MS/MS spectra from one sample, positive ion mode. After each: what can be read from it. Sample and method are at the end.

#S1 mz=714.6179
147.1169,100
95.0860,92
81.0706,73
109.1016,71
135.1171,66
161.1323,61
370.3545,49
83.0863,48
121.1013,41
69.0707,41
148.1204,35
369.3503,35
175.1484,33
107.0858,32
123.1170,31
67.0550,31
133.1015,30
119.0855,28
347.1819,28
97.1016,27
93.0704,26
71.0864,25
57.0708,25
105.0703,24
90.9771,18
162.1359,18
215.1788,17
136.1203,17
Probably CE 22:6, C49H76O2, as [M+NH4]+. Confidence 0.76. It comes off at 20.7 min.
Peaks: 175.1484 C13H19+; 123.1170 C9H15+; 119.0855 C9H11+; 109.1016 C8H13+; 107.0858 C8H11+; 105.0703 C8H9+; 97.1016 C7H13+; 95.0860 C7H11+; 93.0704 C7H9+; 83.0863 C6H11+; 81.0706 C6H9+; 71.0864 C5H11+; 69.0707 C5H9+; 67.0550 C5H7+; 57.0708 C4H9+

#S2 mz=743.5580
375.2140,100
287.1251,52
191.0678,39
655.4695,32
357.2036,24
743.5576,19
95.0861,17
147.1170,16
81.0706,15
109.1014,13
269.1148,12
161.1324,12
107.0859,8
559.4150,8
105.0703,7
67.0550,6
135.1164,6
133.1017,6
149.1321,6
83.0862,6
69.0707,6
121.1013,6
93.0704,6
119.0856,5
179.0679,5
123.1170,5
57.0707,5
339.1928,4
Best ion formula, uncertain: C47H76NaO5+. It comes off at 20.7 min.

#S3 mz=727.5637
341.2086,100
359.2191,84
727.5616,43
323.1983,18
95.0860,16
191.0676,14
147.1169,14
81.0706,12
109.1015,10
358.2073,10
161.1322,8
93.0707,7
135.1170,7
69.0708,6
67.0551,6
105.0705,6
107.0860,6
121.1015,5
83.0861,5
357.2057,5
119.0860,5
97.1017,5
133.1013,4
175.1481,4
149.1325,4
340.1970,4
Best ion formula, uncertain: C47H76NaO4+. It comes off at 20.7 min.

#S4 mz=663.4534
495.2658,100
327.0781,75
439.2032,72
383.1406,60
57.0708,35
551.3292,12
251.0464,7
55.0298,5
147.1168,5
Composition C42H64O4P+; not identified further. It comes off at 20.7 min.

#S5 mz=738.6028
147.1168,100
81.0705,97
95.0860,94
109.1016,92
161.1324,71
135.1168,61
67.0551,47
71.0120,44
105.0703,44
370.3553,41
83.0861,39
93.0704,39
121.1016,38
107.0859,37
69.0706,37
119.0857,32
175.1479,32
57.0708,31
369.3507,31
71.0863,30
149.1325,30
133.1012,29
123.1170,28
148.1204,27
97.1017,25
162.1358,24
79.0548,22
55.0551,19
C47H80NO5+; most likely C47H76O5 as [M+NH4]+. No structure assigned. Confidence 0.87. It comes off at 20.7 min.
Chance of each structure for C47H76O5 [M+NH4]+: CCCCCC(O)C=CC1C(=O)CC(O)C1CC=CCCCC(=O)OC1CCC2(C)C(=CCC3C2CCC2(C)C(C(C)CCCC(C)C)CCC32)C1, p=0.35; none of these, p=0.65
Peaks: 175.1479 C13H19+; 149.1325 C11H17+; 123.1170 C9H15+; 119.0857 C9H11+; 109.1016 C8H13+; 107.0859 C8H11+; 105.0703 C8H9+; 97.1017 C7H13+; 95.0860 C7H11+; 93.0704 C7H9+; 83.0861 C6H11+; 81.0705 C6H9+; 79.0548 C6H7+; 71.0863 C5H11+; 69.0706 C5H9+; 67.0551 C5H7+; 57.0708 C4H9+; 55.0551 C4H7+

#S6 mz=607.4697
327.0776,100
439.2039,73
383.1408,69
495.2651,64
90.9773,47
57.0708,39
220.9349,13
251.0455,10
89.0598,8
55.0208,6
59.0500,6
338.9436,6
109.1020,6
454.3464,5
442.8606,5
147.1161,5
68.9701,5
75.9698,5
Fragments with one fitting formula: 109.1020 C8H13+, 89.0598 C4H9O2+. It comes off at 20.7 min.

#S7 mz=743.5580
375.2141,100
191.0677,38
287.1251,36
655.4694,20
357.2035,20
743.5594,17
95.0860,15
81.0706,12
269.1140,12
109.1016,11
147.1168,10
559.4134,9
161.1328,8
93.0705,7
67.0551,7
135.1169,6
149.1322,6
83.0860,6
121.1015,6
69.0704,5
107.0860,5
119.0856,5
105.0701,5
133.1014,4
Best ion formula, uncertain: C47H76NaO5+. It comes off at 20.8 min.

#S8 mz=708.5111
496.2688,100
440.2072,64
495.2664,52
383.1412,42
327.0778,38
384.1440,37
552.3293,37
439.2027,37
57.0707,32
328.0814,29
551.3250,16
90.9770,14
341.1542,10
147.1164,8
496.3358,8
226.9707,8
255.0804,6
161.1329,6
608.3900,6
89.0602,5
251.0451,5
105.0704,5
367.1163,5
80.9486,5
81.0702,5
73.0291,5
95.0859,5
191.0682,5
Fragments with one fitting formula: 105.0704 C8H9+, 89.0602 C4H9O2+, 81.0702 C6H9+, 73.0291 C3H5O2+. It comes off at 20.8 min.

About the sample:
Study organism: Homo sapiens
Instrument: Q Exactive Plus
Study: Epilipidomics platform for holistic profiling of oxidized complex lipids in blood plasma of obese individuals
